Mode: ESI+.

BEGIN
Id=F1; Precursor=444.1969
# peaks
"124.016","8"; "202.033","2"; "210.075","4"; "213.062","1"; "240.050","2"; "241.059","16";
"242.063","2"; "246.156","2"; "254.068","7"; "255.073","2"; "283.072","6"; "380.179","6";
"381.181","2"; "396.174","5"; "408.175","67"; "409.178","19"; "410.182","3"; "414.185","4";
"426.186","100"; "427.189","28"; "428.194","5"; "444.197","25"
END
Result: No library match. No formula scored well. Precursor loses H2O to 426.186, 2 H2O to 408.175. Retention time: 186 s.

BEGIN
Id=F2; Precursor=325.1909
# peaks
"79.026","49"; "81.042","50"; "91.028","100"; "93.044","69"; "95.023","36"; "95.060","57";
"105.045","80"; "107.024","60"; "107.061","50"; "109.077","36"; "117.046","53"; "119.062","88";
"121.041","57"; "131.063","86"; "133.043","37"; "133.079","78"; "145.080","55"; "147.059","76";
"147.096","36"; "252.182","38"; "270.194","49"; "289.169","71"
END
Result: Best ion formula, uncertain: C20H25N2O2+. Some main peaks are unassigned, so the spectrum may be mixed. Retention time: 188 s.

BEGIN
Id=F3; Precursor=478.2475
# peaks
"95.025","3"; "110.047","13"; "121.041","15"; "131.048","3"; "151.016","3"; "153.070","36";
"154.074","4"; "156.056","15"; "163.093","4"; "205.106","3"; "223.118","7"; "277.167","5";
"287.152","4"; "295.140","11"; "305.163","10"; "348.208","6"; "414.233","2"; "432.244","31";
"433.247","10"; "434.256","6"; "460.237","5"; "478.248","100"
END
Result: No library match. No formula scored well. Precursor loses H2O to 460.237, CO2 to 434.256. Retention time: 188 s.

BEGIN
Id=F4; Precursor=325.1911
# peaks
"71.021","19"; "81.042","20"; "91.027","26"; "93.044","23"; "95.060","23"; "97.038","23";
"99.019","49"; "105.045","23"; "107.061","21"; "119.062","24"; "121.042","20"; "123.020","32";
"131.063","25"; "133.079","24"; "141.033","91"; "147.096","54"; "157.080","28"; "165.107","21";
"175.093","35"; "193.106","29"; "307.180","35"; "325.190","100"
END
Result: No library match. No formula scored well. Precursor loses H2O to 307.180. Low-mass fragments fit 105.045 C6H5N2+, 99.019 C3H3N2O2+, 95.060 C5H7N2+. Retention time: 193 s.

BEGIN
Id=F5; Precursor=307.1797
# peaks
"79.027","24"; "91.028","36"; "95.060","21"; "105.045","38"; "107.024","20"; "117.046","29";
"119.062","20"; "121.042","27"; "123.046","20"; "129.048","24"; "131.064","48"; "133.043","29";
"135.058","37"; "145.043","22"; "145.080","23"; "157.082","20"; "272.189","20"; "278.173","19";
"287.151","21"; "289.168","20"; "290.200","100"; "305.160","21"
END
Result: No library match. No formula scored well. Precursor loses H2O to 289.168. Low-mass fragments fit 105.045 C6H5N2+, 95.060 C5H7N2+, 91.028 C5H3N2+. Retention time: 193 s.

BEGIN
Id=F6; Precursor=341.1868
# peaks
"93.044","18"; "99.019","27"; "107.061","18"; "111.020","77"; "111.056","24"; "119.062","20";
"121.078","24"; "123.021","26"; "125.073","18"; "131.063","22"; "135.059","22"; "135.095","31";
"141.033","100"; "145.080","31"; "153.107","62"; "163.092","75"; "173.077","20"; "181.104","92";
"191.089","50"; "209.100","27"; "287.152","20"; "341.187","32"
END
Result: Best ion formula, uncertain: C20H25N2O3+. Some main peaks are unassigned, so the spectrum may be mixed. Retention time: 194 s.

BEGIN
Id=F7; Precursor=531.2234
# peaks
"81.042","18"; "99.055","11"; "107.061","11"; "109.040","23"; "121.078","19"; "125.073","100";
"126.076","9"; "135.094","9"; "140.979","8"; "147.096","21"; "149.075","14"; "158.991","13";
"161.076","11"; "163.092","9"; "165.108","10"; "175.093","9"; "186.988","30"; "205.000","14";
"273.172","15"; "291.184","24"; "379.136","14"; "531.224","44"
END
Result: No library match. No formula scored well. Low-mass fragments fit 107.061 C6H7N2+, 99.055 C4H7N2O+. Retention time: 196 s.

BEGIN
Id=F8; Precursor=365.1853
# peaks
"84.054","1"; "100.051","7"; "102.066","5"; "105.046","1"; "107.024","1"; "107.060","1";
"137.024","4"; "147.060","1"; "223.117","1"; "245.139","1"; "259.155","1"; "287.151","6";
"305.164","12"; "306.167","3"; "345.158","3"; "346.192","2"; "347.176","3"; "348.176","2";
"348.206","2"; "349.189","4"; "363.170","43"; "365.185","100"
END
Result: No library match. No formula scored well. Precursor loses C2H4O2 to 305.164. Low-mass fragments fit 100.051 C3H6N3O+. Retention time: 199 s.

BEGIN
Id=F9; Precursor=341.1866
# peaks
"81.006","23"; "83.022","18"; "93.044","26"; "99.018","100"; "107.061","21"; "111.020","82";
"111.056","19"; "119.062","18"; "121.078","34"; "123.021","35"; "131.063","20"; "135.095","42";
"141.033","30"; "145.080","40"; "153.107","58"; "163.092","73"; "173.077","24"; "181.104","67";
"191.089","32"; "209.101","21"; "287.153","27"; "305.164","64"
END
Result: Best ion formula, uncertain: C20H25N2O3+. Some main peaks are unassigned, so the spectrum may be mixed. Retention time: 200 s.

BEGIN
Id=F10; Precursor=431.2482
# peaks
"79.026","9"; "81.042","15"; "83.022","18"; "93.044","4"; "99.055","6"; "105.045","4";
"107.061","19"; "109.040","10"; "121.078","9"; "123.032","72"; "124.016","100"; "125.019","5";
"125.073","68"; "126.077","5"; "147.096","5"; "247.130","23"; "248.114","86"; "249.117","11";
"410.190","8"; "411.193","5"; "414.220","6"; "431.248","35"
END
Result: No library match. No formula scored well. Low-mass fragments fit 107.061 C6H7N2+, 99.055 C4H7N2O+. Retention time: 200 s.

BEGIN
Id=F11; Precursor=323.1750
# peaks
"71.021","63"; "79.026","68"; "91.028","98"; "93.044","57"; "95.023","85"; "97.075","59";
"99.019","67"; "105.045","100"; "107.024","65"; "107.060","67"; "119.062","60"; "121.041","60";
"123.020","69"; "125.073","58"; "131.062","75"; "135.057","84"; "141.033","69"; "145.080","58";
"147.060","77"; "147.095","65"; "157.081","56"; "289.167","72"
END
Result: Best ion formula, uncertain: C20H23N2O2+. This ion alone may not settle the call. Retention time: 201 s.

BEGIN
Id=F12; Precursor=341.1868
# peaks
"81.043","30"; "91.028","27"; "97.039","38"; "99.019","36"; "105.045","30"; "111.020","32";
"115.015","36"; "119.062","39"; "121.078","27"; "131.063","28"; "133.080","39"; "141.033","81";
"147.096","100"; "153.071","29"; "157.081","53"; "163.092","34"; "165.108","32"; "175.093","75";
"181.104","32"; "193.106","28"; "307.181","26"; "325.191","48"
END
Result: Ion C20H25N2O3+, likely [M+H]+ of C20H24N2O3; structure open. Some main peaks are unassigned, so the spectrum may be mixed. Retention time: 204 s.

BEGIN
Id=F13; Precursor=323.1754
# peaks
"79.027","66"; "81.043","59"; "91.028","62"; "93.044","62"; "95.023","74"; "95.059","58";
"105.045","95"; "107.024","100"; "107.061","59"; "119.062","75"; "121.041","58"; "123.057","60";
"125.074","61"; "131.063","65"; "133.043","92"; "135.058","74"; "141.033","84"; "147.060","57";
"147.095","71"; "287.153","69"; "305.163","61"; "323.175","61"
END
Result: Best ion formula, uncertain: C20H23N2O2+. This ion alone may not settle the call. Retention time: 205 s.

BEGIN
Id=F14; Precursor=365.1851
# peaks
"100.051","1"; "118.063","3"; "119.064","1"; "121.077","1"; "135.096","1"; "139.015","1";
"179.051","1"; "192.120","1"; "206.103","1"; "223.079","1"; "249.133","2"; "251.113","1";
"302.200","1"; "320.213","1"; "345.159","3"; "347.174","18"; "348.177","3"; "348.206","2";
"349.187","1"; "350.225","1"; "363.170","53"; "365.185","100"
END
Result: Best ion formula, uncertain: C22H25N2O3+. A better scan would help confirm this. Retention time: 207 s.

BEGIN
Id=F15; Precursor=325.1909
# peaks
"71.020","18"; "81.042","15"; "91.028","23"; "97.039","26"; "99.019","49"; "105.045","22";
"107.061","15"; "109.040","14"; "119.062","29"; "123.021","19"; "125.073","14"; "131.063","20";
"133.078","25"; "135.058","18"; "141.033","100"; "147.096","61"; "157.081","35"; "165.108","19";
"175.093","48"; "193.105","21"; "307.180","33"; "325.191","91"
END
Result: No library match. No formula scored well. Precursor loses H2O to 307.180. Low-mass fragments fit 107.061 C6H7N2+, 105.045 C6H5N2+, 99.019 C3H3N2O2+, 97.039 C4H5N2O+. Retention time: 207 s.

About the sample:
Source: Cantharellus subalbidus
Instrument: impact HD
Extract: methanol
Material: mushroom fruiting body tissue
Setting: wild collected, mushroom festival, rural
Data set: Mount Pisgah Mushrooms 2019 Samples
MassIVE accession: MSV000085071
